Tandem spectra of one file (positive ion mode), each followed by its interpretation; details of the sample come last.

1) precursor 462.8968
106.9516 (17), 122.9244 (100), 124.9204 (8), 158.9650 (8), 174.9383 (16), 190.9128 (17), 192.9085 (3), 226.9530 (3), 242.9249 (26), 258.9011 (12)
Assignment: Reads as inorganic or metal-containing ion. tR 1.1 min.

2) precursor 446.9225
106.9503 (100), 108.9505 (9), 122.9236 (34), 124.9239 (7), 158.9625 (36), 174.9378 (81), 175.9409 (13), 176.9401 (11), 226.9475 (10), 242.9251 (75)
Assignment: Reads as inorganic or metal-containing ion. tR 1.2 min.

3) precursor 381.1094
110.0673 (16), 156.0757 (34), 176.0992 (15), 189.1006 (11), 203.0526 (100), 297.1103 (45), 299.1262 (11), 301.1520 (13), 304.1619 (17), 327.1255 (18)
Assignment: Best ion formula, uncertain: C20H22KO5+. Another ion of the same compound would help confirm this. Much of the strong signal is not assigned to this ion. tR 1.6 min.

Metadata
Species named by the depositors: Colostethus panamansis
MS platform: maXis
Run details: medium: R2A broth; setting: ventral skin; extract: ethyl acetate
Dataset: 3D molecular cartography of the Panamanian rocket frog Colostethus panamansis (Dendrobatidae)
Repository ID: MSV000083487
